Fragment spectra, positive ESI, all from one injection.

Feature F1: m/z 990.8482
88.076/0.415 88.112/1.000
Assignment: Fragments with one fitting formula: 88.112 C5H14N+, 88.076 C4H10NO+. No formula scored well. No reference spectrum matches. Energy setting: 27.5.

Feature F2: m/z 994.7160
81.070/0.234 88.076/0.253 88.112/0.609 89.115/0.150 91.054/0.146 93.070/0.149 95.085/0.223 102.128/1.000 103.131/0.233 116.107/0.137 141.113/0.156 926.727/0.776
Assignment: Fragments with one fitting formula: 141.113 C6H13N4+, 116.107 C6H14NO+, 102.128 C6H16N+, 95.085 C7H11+, 93.070 C7H9+, 91.054 C7H7+, 88.112 C5H14N+, 88.076 C4H10NO+, 81.070 C6H9+. No formula scored well. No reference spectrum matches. Energy setting: 27.5.

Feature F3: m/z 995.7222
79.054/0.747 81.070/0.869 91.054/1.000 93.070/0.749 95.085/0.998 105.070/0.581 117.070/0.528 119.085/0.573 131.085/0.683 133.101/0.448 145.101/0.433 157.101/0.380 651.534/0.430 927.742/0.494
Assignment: Fragments with one fitting formula: 145.101 C11H13+, 133.101 C10H13+, 131.085 C10H11+, 119.085 C9H11+, 117.070 C9H9+, 105.070 C8H9+, 95.085 C7H11+, 93.070 C7H9+, 91.054 C7H7+, 81.070 C6H9+, 79.054 C6H7+. Commonly read as 91.054 (benzyl or tropylium), though other structures fit. No formula scored well. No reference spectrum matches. Energy setting: 27.5.

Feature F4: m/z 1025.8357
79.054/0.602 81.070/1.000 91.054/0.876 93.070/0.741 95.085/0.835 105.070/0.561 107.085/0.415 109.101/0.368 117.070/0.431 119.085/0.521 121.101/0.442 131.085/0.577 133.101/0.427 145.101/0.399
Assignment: Best ion formula, uncertain: C67H110NO6+. Energy setting: 27.5.

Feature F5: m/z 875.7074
67.054/0.296 [C5H7+] 69.070/0.191 [C5H9+] 71.085/0.111 [C5H11+] 74.096/0.598 79.054/0.172 [C6H7+] 81.070/0.294 [C6H9+] 91.054/0.126 [C7H7+] 93.070/0.244 [C7H9+] 95.085/0.382 [C7H11+] 102.127/1.000 109.101/0.107 [C8H13+] 119.085/0.095 [C9H11+] 121.101/0.145 [C9H13+] 875.699/0.197 [precursor]
Assignment: Best ion formula, uncertain: C55H96NaO6+. This spectrum alone may not be enough to confirm it. Energy setting: 27.5.

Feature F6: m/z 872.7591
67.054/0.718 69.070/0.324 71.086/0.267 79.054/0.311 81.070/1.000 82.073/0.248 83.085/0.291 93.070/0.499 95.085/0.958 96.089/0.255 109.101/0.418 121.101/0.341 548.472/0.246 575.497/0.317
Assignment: Fragments with one fitting formula: 121.101 C9H13+, 109.101 C8H13+, 95.085 C7H11+, 93.070 C7H9+, 83.085 C6H11+, 81.070 C6H9+, 79.054 C6H7+, 71.086 C5H11+, 69.070 C5H9+, 67.054 C5H7+. No formula scored well. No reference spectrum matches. Energy setting: 27.5.

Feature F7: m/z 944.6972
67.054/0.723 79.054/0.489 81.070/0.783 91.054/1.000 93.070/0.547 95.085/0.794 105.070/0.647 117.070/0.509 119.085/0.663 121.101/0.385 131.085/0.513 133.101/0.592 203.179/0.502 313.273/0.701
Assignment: Fragments with one fitting formula: 133.101 C10H13+, 131.085 C10H11+, 121.101 C9H13+, 119.085 C9H11+, 117.070 C9H9+, 105.070 C8H9+, 95.085 C7H11+, 93.070 C7H9+, 91.054 C7H7+, 81.070 C6H9+, 79.054 C6H7+, 67.054 C5H7+. Commonly read as 91.054 (benzyl or tropylium), though other structures fit. No formula scored well. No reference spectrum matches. Energy setting: 27.5.

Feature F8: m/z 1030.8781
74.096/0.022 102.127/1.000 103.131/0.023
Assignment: Best ion formula, uncertain: C67H116NO6+. Likely class: Glycerolipids. Energy setting: 27.5.

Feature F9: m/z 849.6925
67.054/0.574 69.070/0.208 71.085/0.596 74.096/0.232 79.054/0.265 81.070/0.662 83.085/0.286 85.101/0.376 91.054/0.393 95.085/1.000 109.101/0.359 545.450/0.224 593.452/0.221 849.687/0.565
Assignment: Fragments with one fitting formula: 109.101 C8H13+, 95.085 C7H11+, 91.054 C7H7+, 85.101 C6H13+, 83.085 C6H11+, 81.070 C6H9+, 79.054 C6H7+, 74.096 C4H12N+, 71.085 C5H11+, 69.070 C5H9+, 67.054 C5H7+. Commonly read as 91.054 (benzyl or tropylium), though other structures fit. No formula scored well. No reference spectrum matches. Energy setting: 27.5.

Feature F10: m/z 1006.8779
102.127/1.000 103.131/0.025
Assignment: Best ion formula, uncertain: C65H116NO6+. Energy setting: 27.5.

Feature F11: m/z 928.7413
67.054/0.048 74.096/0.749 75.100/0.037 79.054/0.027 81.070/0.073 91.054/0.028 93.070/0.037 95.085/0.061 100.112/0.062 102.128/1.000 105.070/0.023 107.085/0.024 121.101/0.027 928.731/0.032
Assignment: Best ion formula, uncertain: C59H100NaO6+. What was isolated is the M+1 isotope of that ion. Energy setting: 27.5.

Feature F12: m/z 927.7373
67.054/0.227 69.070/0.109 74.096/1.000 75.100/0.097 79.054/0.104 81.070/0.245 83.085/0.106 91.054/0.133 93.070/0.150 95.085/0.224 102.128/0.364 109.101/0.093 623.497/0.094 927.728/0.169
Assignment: Best ion formula, uncertain: C59H100NaO6+. Energy setting: 27.5.

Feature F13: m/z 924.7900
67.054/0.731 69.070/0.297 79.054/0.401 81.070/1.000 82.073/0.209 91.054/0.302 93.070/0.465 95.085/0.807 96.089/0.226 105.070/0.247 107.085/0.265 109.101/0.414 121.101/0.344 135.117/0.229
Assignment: Best ion formula, uncertain: C59H104NO6+. Energy setting: 27.5.

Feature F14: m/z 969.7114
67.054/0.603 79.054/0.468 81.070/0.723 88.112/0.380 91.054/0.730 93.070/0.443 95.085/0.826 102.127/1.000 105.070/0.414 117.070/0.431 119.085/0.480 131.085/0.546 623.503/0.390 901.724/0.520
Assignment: Fragments with one fitting formula: 131.085 C10H11+, 119.085 C9H11+, 117.070 C9H9+, 105.070 C8H9+, 102.127 C6H16N+, 95.085 C7H11+, 93.070 C7H9+, 91.054 C7H7+, 88.112 C5H14N+, 81.070 C6H9+, 79.054 C6H7+, 67.054 C5H7+. Commonly read as 91.054 (benzyl or tropylium), though other structures fit. No formula scored well. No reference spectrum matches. Energy setting: 27.5.

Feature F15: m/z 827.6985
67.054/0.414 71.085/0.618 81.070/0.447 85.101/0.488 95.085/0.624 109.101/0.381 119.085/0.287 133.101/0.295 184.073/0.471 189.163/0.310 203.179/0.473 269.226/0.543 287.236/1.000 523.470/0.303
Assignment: Fragments with one fitting formula: 133.101 C10H13+, 119.085 C9H11+, 109.101 C8H13+, 95.085 C7H11+, 85.101 C6H13+, 81.070 C6H9+, 71.085 C5H11+, 67.054 C5H7+. No formula scored well. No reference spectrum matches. Energy setting: 27.5.

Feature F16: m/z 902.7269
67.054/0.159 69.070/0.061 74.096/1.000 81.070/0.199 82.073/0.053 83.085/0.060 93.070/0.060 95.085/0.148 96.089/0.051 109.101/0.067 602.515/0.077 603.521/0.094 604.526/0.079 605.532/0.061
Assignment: Ion formula C57H98NaO6+; adduct and structure open. What was isolated is the M+1 isotope of that ion. Energy setting: 27.5.

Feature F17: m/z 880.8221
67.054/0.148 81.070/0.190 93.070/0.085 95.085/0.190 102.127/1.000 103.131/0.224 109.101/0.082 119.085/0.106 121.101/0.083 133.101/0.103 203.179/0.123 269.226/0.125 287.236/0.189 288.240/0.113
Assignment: Best ion formula, uncertain: C55H108NO6+. What was isolated is the M+2 isotope of that ion. Energy setting: 27.5.

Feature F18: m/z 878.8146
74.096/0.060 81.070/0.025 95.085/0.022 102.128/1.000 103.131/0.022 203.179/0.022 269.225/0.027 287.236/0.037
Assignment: Best ion formula, uncertain: C55H108NO6+. Energy setting: 27.5.

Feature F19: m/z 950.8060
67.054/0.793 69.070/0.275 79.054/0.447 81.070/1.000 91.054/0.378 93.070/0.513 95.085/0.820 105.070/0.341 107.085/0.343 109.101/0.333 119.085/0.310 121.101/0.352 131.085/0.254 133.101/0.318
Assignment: Fragments with one fitting formula: 133.101 C10H13+, 131.085 C10H11+, 121.101 C9H13+, 119.085 C9H11+, 109.101 C8H13+, 107.085 C8H11+, 105.070 C8H9+, 95.085 C7H11+, 93.070 C7H9+, 91.054 C7H7+, 81.070 C6H9+, 79.054 C6H7+, 69.070 C5H9+, 67.054 C5H7+. Commonly read as 91.054 (benzyl or tropylium), though other structures fit. No formula scored well. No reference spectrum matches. Energy setting: 27.5.

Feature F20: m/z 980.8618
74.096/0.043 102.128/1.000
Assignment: Best ion formula, uncertain: C63H114NO6+. Energy setting: 27.5.

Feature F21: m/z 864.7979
60.056/0.074 60.081/0.092 67.054/0.037 69.070/0.029 71.085/0.024 81.070/0.051 [C6H9+] 83.085/0.037 88.076/0.348 88.112/1.000 95.085/0.068 [C7H11+] 97.101/0.025 109.101/0.037 577.518/0.173 [C37H69O4+] 605.547/0.031
Assignment: Best ion formula, uncertain: C54H106NO6+. Likely class: Glycerolipids. Energy setting: 27.5.

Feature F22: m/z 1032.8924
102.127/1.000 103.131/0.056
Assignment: Best ion formula, uncertain: C67H118NO6+. Likely class: Glycerolipids. Energy setting: 27.5.

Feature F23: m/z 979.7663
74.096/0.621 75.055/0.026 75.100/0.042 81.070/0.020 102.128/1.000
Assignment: Fragments with one fitting formula: 102.128 C6H16N+, 74.096 C4H12N+. No formula scored well. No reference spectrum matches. Energy setting: 27.5.

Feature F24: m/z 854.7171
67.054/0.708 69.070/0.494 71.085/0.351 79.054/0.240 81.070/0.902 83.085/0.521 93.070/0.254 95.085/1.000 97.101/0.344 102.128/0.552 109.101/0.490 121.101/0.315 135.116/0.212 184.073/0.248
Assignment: Fragments with one fitting formula: 135.116 C10H15+, 121.101 C9H13+, 109.101 C8H13+, 102.128 C6H16N+, 97.101 C7H13+, 95.085 C7H11+, 93.070 C7H9+, 83.085 C6H11+, 81.070 C6H9+, 79.054 C6H7+, 71.085 C5H11+, 69.070 C5H9+, 67.054 C5H7+. No formula scored well. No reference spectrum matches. Energy setting: 27.5.

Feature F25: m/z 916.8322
67.054/0.030 81.070/0.034 88.076/0.376 88.112/1.000 95.085/0.031 575.502/0.028 601.517/0.024 603.533/0.064 [C39H71O4+]
Assignment: Best ion formula, uncertain: C58H110NO6+. Energy setting: 27.5.

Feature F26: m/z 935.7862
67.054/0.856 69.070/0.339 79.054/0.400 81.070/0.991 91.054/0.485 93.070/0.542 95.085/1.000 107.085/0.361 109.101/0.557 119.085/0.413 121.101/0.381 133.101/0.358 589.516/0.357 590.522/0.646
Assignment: Best ion formula, uncertain: C60H104NO6+. Energy setting: 27.5.

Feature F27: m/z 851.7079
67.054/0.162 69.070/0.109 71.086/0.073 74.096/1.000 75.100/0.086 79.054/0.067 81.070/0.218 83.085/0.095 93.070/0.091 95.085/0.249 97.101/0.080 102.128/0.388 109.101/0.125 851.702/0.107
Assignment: Best ion formula, uncertain: C53H96NaO6+. Much of the strong signal is not assigned to this ion. Energy setting: 27.5.

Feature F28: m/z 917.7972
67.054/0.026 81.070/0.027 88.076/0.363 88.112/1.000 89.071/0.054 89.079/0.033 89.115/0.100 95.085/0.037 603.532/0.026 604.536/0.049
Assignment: Fragments with one fitting formula: 89.071 C3H9N2O+, 88.112 C5H14N+, 88.076 C4H10NO+. No formula scored well. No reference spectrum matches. Energy setting: 27.5.

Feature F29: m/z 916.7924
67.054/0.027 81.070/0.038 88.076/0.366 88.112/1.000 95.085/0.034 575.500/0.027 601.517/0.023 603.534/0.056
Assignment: Fragments with one fitting formula: 88.112 C5H14N+, 88.076 C4H10NO+. No formula scored well. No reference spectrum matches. Energy setting: 27.5.
